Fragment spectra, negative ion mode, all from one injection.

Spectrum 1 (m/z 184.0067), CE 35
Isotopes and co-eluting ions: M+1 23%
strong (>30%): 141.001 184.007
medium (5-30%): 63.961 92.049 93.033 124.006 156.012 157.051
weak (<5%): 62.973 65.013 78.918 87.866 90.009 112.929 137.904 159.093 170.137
Losses from the precursor: CO to 156.012, HNCO to 141.001. Retention 11.3 min.

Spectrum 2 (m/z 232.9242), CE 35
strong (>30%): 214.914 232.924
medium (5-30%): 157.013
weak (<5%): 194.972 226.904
Likely inorganic or metal-containing ion. Retention 11.0 min.

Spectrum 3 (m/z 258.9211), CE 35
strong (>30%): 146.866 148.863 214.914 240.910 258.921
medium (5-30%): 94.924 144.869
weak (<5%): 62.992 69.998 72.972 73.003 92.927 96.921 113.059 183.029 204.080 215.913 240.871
Likely inorganic or metal-containing ion. Retention 11.0 min.

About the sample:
Instrument: Q Exactive
Study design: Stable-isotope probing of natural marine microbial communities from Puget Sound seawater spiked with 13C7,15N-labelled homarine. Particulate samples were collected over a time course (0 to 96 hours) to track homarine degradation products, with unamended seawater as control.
Latitude and longitude as deposited: 48.15 N, 123.01 W
Treatment: 13C7,15N-labelled homarine
Method: HILIC negative mode DDA
Dose: 90 nM
Material: marine particulate matter on filter
Setting: Puget Sound seawater, 8 m depth, summer
Time: 24 hours
Dataset: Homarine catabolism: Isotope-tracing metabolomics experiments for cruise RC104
